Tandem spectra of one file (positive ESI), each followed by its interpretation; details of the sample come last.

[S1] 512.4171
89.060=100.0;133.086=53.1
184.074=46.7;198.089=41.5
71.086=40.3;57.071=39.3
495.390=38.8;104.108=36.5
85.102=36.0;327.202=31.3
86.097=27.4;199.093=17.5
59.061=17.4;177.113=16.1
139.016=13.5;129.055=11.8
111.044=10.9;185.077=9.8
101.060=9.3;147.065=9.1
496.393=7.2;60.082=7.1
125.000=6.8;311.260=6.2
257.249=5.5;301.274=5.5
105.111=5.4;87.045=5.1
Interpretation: By mass alone: 104.108 C5H14NO+, 89.060 C4H9O2+, 87.045 C4H7O2+, 86.097 C5H12N+, 85.102 C6H13+, 71.086 C5H11+, 60.082 C3H10N+, 59.061 C2H7N2+, 57.071 C4H9+. Eluted at 1.6 min.

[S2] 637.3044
637.306=100.0 = C33H51O8P2+ precursor;581.243=99.1 = C29H43O8P2+ (loss of C4H8)
337.024=82.2;525.181=51.7 = C25H35O8P2+
83.050=42.9 = C5H7O+;393.086=38.4 = C15H23O8P2+
147.117=36.8 = C11H15+;57.071=27.4 = C4H9+
582.246=18.9;469.119=18.7 = C21H27O8P2+
239.047=13.3;163.016=8.3 = C5H8O4P+
91.055=7.6 = C7H7+;141.070=7.5 = C11H9+
526.184=7.4;175.016=6.4 = C6H8O4P+
227.047=5.4 = C10H12O4P+;338.028=5.4
151.016=5.2 = C4H8O4P+;169.076=4.7
159.081=4.3 = C11H11O+;413.054=4.1 = C17H19O8P2+
184.074=3.7;260.993=3.4
133.102=3.1;394.091=3.1
295.109=3.1;161.132=2.7
Interpretation: Ion formula probably C33H51O8P2+. Estimated probability 0.66. Eluted at 1.6 min.

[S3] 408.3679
195.123=100.0 = C8H19O5+;89.060=62.8
408.372=32.6 = C22H50NO5+ precursor;363.310=32.2 = C20H43O5+ (loss of C2H7N)
133.086=25.6;59.061=20.1
57.071=12.9 = C4H9+;71.086=10.7 = C5H11+
239.150=6.7;367.245=6.0
88.113=4.9;196.127=4.0
169.026=4.0;107.086=3.5
238.227=3.3;315.088=3.2
139.899=3.1;147.835=2.9
136.022=2.7;81.071=2.6
Interpretation: Likely formula C22H46O5 ([M+NH4]+, ion C22H50NO5+). Estimated probability 0.80. Eluted at 1.7 min.
Candidates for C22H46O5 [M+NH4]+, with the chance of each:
- 2-[2-[2-(2-tetradecoxyethoxy)ethoxy]ethoxy]ethanol, CCCCCCCCCCCCCCOCCOCCOCCOCCO: 21%
- CCCCCCCCCCCCC(C)OCCOCCOCCOCCO (in silico): 3%
- other: 76%

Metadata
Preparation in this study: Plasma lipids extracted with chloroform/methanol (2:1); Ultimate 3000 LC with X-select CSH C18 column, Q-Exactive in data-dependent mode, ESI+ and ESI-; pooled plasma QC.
Run details: run type: pooled QC
Dataset: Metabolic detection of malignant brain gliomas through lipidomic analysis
